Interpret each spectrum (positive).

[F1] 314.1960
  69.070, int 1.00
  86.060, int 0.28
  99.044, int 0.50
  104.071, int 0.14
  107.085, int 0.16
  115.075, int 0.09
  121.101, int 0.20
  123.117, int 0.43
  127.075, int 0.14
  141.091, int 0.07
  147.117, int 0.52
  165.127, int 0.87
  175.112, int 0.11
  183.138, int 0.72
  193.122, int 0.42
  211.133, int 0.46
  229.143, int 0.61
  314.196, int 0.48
Best ion formula, uncertain: C16H28NO5+. This scan alone may not settle the call. RT = 252 s.
Annotated peaks: 69.070 C5H9+; 86.060 C4H8NO+; 99.044 C5H7O2+; 104.071 C4H10NO2+; 107.085 C8H11+; 115.075 C6H11O2+; 123.117 C9H15+; 127.075 C7H11O2+; 141.091 C8H13O2+; 147.117 C11H15+; 165.127 C11H17O+; 183.138 C11H19O2+; 193.122 C12H17O2+; 211.133 C12H19O3+; 229.143 C12H21O4+ loss of C4H7NO; 314.196 precursor

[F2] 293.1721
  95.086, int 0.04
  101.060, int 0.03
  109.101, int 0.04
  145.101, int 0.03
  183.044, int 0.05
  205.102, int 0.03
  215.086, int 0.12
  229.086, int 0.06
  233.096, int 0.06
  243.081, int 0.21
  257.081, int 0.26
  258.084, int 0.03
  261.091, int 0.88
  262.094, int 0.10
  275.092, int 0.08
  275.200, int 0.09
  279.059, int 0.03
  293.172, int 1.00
Best ion formula, uncertain: C15H26NaO4+. This scan alone may not settle the call. Much of the strong signal is not assigned to this ion. RT = 242 s

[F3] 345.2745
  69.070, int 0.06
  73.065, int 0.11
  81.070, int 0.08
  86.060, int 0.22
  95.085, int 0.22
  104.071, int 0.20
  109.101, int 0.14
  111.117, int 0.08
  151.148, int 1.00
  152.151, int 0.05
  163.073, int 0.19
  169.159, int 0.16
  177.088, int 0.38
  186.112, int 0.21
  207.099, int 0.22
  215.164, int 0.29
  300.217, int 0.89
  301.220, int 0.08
Likely formula C18H33NO4 ([M+NH4]+, ion C18H37N2O4+). RT = 248 s.
Annotated peaks: 69.070 C5H9+; 73.065 C4H9O+; 81.070 C6H9+; 86.060 C4H8NO+; 95.085 C7H11+; 104.071 C4H10NO2+; 109.101 C8H13+; 111.117 C8H15+; 151.148 C11H19+; 169.159 C11H21O+; 186.112 C9H16NO3+; 215.164 C12H23O3+; 300.217 C16H30NO4+ loss of C2H7N

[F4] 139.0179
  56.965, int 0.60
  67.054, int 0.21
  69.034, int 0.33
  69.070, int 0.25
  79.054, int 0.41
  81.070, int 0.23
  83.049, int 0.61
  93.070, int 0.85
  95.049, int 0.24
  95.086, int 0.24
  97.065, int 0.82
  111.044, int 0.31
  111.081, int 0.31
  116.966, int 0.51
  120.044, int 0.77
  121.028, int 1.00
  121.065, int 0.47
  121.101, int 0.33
Likely calcium adduct ion: CaC4H7N2O+. This scan alone may not settle the call. RT = 249 s

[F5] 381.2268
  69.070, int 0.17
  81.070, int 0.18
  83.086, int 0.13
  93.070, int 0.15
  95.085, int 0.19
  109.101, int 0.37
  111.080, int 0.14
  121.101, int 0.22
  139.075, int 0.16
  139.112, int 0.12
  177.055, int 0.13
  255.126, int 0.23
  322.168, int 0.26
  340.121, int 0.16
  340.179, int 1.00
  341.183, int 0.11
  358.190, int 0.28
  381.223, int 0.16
Likely formula C21H32O6 ([M+H]+, ion C21H33O6+). Class: Prenol lipids. This scan alone may not settle the call. RT = 249 s.
Annotated peaks: 69.070 C5H9+; 81.070 C6H9+; 83.086 C6H11+; 93.070 C7H9+; 95.085 C7H11+; 109.101 C8H13+; 111.080 C7H11O+; 139.075 C8H11O2+; 139.112 C9H15O+; 177.055 C10H9O3+; 381.223 precursor

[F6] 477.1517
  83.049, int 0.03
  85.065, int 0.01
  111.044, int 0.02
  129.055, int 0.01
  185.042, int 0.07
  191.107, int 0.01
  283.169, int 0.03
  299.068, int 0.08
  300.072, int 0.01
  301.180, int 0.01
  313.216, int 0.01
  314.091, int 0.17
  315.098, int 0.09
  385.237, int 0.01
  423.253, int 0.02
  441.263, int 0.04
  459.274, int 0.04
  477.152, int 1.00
Likely formula C25H26O8 ([M+Na]+, ion C25H26NaO8+). Class: Benzene and substituted derivatives. RT = 244 s.
Annotated peaks: 83.049 C5H7O+; 85.065 C5H9O+; 111.044 C6H7O2+; 129.055 C6H9O3+; 185.042 C6H10NaO5+; 191.107 C12H15O2+; 283.169 C19H23O2+; 299.068 C18H12NaO3+; 314.091 C19H15NaO3+•; 315.098 C19H16NaO3+; 477.152 precursor
Chance of each structure for C25H26O8 [M+Na]+: Methyl-terfestatin A, COc1c(OC2OC(CO)C(O)C(O)C2O)c(-c2ccccc2)cc(O)c1-c1ccccc1 0.24; COc1cc(-c2ccccc2)c(OC2OC(CO)C(O)C(O)C2O)c(O)c1-c1ccccc1 0.04; something else 0.72

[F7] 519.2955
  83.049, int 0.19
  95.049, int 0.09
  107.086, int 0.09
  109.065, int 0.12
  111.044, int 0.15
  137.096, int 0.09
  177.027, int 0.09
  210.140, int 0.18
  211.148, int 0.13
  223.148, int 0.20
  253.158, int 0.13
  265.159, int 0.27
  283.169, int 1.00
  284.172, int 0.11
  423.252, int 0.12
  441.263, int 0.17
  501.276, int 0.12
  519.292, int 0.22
The ion is C29H43O8+. This scan alone may not settle the call. RT = 259 s.
Annotated peaks: 83.049 C5H7O+; 95.049 C6H7O+; 107.086 C8H11+; 109.065 C7H9O+; 111.044 C6H7O2+; 137.096 C9H13O+; 210.140 C16H18+•; 211.148 C16H19+; 223.148 C17H19+; 253.158 C18H21O+; 265.159 C19H21O+; 283.169 C19H23O2+; 423.252 C27H35O4+ loss of C2H8O4; 441.263 C27H37O5+ loss of C2H6O3; 519.292 precursor

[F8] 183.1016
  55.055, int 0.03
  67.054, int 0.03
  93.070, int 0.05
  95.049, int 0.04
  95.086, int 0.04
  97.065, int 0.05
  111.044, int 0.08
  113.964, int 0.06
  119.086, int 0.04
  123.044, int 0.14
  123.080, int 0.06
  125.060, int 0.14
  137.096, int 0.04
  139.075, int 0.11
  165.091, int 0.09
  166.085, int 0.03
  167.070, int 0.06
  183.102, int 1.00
Likely formula C10H14O3 ([M+H]+, ion C10H15O3+). RT = 261 s.
Annotated peaks: 55.055 C4H7+; 67.054 C5H7+; 93.070 C7H9+ loss of C3H6O3; 95.049 C6H7O+ loss of C4H8O2; 95.086 C7H11+ loss of C3H4O3; 97.065 C6H9O+ loss of C4H6O2; 111.044 C6H7O2+ loss of C4H8O; 119.086 C9H11+ loss of CH2O2 + H2O; 123.044 C7H7O2+ loss of C3H8O; 123.080 C8H11O+ loss of C2H4O2; 125.060 C7H9O2+ loss of C3H6O; 137.096 C9H13O+ loss of CH2O2; 139.075 C8H11O2+ loss of C2H4O; 165.091 C10H13O2+ loss of H2O; 167.070 C9H11O3+ loss of CH4; 183.102 precursor

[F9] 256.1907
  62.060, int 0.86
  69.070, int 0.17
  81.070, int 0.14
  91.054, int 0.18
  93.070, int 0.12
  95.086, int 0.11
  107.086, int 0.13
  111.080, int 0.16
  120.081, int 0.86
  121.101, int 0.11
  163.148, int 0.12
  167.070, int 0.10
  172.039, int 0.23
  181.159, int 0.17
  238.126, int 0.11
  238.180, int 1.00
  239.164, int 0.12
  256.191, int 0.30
Tentatively the lipid NAE 12:2;O (C14H25NO3, [M+H]+). RT = 246 s.
Annotated peaks: 62.060 C2H8NO+; 69.070 C5H9+; 81.070 C6H9+; 91.054 C7H7+; 93.070 C7H9+; 95.086 C7H11+; 107.086 C8H11+; 111.080 C7H11O+; 120.081 C8H10N+; 163.148 C12H19+ loss of C2H7NO3; 181.159 C12H21O+ loss of C2H5NO2; 238.180 C14H24NO2+ loss of H2O; 239.164 C14H23O3+ loss of NH3; 256.191 precursor

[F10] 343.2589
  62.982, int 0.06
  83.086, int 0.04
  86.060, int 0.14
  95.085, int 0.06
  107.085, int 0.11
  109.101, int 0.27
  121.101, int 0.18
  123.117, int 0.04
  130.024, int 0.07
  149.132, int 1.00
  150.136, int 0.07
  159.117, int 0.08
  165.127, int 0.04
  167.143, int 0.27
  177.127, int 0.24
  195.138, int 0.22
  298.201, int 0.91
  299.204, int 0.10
Best ion formula, uncertain: C18H35N2O4+. RT = 256 s.
Annotated peaks: 86.060 C4H8NO+; 95.085 C7H11+; 107.085 C8H11+; 109.101 C8H13+; 149.132 C11H17+; 159.117 C12H15+; 167.143 C11H19O+; 177.127 C12H17O+; 195.138 C12H19O2+; 298.201 C16H28NO4+ loss of C2H7N

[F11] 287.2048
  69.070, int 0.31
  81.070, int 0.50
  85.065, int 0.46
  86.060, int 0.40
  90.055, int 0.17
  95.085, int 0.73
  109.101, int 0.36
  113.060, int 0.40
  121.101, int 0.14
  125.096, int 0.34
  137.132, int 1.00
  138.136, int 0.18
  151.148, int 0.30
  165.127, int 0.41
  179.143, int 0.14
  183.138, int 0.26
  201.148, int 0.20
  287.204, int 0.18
Low-mass fragments fit 151.148 C11H19+, 137.132 C10H17+, 125.096 C8H13O+, 113.060 C6H9O2+, 109.101 C8H13+, 95.085 C7H11+, 90.055 C3H8NO2+, 86.060 C4H8NO+, 85.065 C5H9O+, 81.070 C6H9+, 69.070 C5H9+. Formula: undetermined. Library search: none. RT = 248 s

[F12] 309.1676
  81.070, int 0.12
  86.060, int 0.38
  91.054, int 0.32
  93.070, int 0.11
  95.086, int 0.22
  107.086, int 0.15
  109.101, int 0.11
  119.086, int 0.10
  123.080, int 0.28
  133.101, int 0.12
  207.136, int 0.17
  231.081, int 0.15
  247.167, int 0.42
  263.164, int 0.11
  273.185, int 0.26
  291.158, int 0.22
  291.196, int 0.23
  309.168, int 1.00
Best ion formula, uncertain: C15H26NaO5+. This ion alone may not settle the call. RT = 255 s.
Annotated peaks: 81.070 C6H9+; 91.054 C7H7+; 93.070 C7H9+; 95.086 C7H11+; 107.086 C8H11+; 109.101 C8H13+; 119.086 C9H11+; 123.080 C8H11O+; 133.101 C10H13+; 207.136 C11H20NaO2+; 247.167 C14H24NaO2+ loss of CH2O3; 309.168 precursor

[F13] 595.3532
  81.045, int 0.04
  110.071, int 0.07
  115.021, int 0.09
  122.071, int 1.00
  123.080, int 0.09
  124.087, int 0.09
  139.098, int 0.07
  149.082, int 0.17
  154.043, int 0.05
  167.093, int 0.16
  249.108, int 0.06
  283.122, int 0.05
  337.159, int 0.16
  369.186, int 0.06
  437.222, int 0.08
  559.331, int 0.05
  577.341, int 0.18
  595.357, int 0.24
Losses from the precursor: H2O to 577.341. Low-mass fragments fit 167.093 C7H11N4O+, 149.082 C7H9N4+, 139.098 C6H11N4+, 124.087 C6H10N3+, 122.071 C6H8N3+, 110.071 C5H8N3+. Formula: undetermined. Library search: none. RT = 259 s

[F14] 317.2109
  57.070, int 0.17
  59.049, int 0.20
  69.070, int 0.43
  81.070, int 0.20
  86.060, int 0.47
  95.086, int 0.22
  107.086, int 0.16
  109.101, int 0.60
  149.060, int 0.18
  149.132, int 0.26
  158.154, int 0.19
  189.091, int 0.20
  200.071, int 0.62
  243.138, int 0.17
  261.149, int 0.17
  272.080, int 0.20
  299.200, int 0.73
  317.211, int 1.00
Likely formula C20H28O3 ([M+H]+, ion C20H29O3+). RT = 257 s.
Annotated peaks: 57.070 C4H9+; 59.049 C3H7O+; 69.070 C5H9+; 81.070 C6H9+; 95.086 C7H11+; 107.086 C8H11+; 109.101 C8H13+; 149.060 C9H9O2+; 149.132 C11H17+; 189.091 C12H13O2+; 243.138 C16H19O2+ loss of C4H10O; 261.149 C16H21O3+ loss of C4H8; 299.200 C20H27O2+ loss of H2O; 317.211 precursor
Chance of each structure for C20H28O3 [M+H]+: hydroxyretinoate, CC(C=CC1=C(C)C(O)CCC1(C)C)=CC=CC(C)=CC(=O)O 0.20; CC(C)=CCCC(C)C1CC(O)C(C)c2ccc(C(=O)O)cc21 0.09; CC1C2=CC(=O)OC2=CC2C1CC(O)C1C(C)(C)CCCC21C 0.05; something else 0.66

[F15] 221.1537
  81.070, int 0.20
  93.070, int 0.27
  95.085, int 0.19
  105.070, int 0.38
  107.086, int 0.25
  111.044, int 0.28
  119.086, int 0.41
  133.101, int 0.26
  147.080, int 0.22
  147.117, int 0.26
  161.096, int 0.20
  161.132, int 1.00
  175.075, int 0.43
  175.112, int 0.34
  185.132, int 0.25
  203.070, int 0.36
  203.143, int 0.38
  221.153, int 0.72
Likely formula C14H20O2 ([M+H]+, ion C14H21O2+). RT = 250 s.
Annotated peaks: 81.070 C6H9+; 93.070 C7H9+; 95.085 C7H11+; 105.070 C8H9+; 107.086 C8H11+; 111.044 C6H7O2+; 119.086 C9H11+; 133.101 C10H13+ loss of C4H8O2; 147.080 C10H11O+ loss of C4H10O; 147.117 C11H15+ loss of C3H6O2; 161.096 C11H13O+ loss of C3H8O; 161.132 C12H17+ loss of C2H4O2; 175.112 C12H15O+ loss of C2H6O; 185.132 C14H17+ loss of 2 H2O; 203.143 C14H19O+ loss of H2O; 221.153 precursor

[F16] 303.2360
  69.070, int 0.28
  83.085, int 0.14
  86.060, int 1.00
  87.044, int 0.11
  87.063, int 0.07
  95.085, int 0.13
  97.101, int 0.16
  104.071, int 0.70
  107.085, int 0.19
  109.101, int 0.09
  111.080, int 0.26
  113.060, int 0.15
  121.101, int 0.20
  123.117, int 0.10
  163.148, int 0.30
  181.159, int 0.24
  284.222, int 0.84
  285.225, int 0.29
Best ion formula, uncertain: C16H32NO4+. The selected precursor is its M+1 isotope peak. RT = 245 s

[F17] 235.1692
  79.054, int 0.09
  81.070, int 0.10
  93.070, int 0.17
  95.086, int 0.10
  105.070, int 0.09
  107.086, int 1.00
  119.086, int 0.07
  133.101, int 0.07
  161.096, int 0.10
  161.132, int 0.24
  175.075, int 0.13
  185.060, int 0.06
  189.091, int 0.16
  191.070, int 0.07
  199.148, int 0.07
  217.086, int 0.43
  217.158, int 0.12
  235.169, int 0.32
Likely formula C15H22O2 ([M+H]+, ion C15H23O2+). RT = 242 s.
Annotated peaks: 79.054 C6H7+; 81.070 C6H9+; 93.070 C7H9+; 95.086 C7H11+; 105.070 C8H9+; 107.086 C8H11+; 119.086 C9H11+; 133.101 C10H13+; 161.096 C11H13O+ loss of C4H10O; 161.132 C12H17+ loss of C3H6O2; 199.148 C15H19+ loss of 2 H2O; 217.158 C15H21O+ loss of H2O; 235.169 precursor
Chance of each structure for C15H22O2 [M+H]+: Valerenic acid, CC(=CC1CCC(C)C2CCC(C)=C12)C(=O)O 0.46; Dihydroisoalantolactone, C=C1CCCC2(C)CC3OC(=O)C(C)C3CC12 0.06; C=C1CCC2CC1C2(C)CCC=C(C)C(=O)O 0.06; beta-Santalic acid, C=C1C2CCC(C2)C1(C)CCC=C(C)C(=O)O 0.04; CC(=CCCC1(C)C2CC3C(C2)C31C)C(=O)O 0.03; something else 0.35

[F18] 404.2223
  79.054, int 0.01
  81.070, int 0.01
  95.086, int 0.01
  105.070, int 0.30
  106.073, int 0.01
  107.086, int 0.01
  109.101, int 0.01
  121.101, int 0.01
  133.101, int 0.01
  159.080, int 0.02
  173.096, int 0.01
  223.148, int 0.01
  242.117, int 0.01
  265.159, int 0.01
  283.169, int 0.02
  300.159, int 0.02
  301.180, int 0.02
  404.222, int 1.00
Best ion formula, uncertain: C26H30NO3+. RT = 254 s.
Annotated peaks: 95.086 C7H11+; 105.070 C8H9+; 159.080 C11H11O+; 223.148 C17H19+; 265.159 C19H21O+; 283.169 C19H23O2+; 300.159 C18H22NO3+; 301.180 C19H25O3+; 404.222 precursor

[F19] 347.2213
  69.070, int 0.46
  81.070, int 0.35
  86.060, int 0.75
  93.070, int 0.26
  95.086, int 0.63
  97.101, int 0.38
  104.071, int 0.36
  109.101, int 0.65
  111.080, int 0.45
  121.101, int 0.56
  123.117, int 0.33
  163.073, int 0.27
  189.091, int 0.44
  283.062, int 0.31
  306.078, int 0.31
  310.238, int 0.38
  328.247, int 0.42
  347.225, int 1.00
Low-mass fragments fit 123.117 C9H15+, 111.080 C7H11O+, 109.101 C8H13+, 104.071 C4H10NO2+, 97.101 C7H13+, 95.086 C7H11+, 93.070 C7H9+, 86.060 C4H8NO+, 81.070 C6H9+, 69.070 C5H9+. Formula: undetermined. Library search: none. RT = 259 s

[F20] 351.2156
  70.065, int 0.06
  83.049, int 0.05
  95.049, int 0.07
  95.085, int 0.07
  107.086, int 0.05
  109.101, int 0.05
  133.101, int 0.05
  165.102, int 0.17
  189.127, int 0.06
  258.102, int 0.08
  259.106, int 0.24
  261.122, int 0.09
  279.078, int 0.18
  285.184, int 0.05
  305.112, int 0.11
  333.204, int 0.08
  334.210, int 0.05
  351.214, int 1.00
Losses from the precursor: H2O to 333.204. Low-mass fragments fit 165.102 C9H13N2O+, 133.101 C10H13+, 109.101 C8H13+, 107.086 C8H11+, 95.085 C7H11+, 95.049 C6H7O+, 83.049 C5H7O+, 70.065 C4H8N+. Often a marker: 70.065 (proline immonium); isomers are possible. Formula: undetermined. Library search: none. RT = 243 s

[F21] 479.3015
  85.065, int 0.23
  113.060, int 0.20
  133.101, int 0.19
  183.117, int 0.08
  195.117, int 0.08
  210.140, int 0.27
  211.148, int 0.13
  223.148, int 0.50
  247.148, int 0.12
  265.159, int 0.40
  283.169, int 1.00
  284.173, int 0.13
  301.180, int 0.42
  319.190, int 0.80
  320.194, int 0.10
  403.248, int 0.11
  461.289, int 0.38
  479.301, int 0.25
Likely formula C27H42O7 ([M+H]+, ion C27H43O7+). Class: Steroids and steroid derivatives. RT = 245 s.
Annotated peaks: 85.065 C5H9O+; 113.060 C6H9O2+; 133.101 C10H13+; 183.117 C14H15+; 195.117 C15H15+; 210.140 C16H18+•; 211.148 C16H19+; 223.148 C17H19+; 247.148 C19H19+; 301.180 C19H25O3+; 319.190 C19H27O4+; 403.248 C24H35O5+ loss of C3H8O2; 461.289 C27H41O6+ loss of H2O; 479.301 precursor

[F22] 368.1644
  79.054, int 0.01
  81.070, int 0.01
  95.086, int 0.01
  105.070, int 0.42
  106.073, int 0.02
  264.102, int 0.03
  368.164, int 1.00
Ranked ion formulas (unconfirmed): C25H22NO2+ (score 0.88, explains 92%); C17H26N3O4S+ (score 0.09, explains 100%). If C25H22NO2+: fragment formulas: 264.102 C17H14NO2+, 105.070 C8H9+. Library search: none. RT = 260 s

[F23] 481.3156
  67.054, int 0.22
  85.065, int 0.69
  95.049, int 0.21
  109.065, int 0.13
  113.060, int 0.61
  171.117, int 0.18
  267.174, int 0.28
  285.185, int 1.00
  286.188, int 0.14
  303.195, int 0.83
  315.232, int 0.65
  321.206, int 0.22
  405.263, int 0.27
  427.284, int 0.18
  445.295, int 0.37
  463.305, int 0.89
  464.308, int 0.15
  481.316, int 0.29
Likely formula C27H44O7 ([M+H]+, ion C27H45O7+). Class: Steroids and steroid derivatives. RT = 257 s.
Annotated peaks: 67.054 C5H7+; 85.065 C5H9O+; 95.049 C6H7O+; 109.065 C7H9O+; 113.060 C6H9O2+; 171.117 C13H15+; 303.195 C19H27O3+; 315.232 C21H31O2+; 321.206 C19H29O4+; 405.263 C24H37O5+ loss of C3H8O2; 427.284 C27H39O4+ loss of 3 H2O; 445.295 C27H41O5+ loss of 2 H2O; 463.305 C27H43O6+ loss of H2O; 481.316 precursor

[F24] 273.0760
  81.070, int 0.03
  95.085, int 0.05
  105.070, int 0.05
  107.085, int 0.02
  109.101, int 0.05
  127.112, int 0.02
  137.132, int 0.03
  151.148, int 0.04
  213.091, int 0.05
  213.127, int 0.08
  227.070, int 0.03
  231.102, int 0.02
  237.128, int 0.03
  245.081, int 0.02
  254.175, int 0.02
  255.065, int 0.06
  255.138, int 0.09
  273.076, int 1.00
The ion is C15H13O5+. This scan alone may not settle the call. RT = 249 s

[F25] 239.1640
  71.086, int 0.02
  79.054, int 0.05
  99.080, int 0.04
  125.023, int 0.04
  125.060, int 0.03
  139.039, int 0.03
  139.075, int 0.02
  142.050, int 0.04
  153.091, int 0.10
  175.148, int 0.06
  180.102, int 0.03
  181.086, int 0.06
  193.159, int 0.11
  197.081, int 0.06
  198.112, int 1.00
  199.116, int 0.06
Best ion formula, uncertain: C14H23O3+. Much of the strong signal is not assigned to this ion. RT = 257 s

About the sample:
Organism or sample type: Alternaria
Mass spectrometer: Q Exactive
Preparation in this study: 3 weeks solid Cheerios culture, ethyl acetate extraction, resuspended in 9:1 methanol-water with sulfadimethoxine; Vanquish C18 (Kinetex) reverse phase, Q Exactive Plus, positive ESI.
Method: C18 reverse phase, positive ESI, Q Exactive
Material: fungal culture extract
Time: 3 weeks
Extract: ethyl acetate
Project: Chemical and Genetic Fungal Diversity
Repository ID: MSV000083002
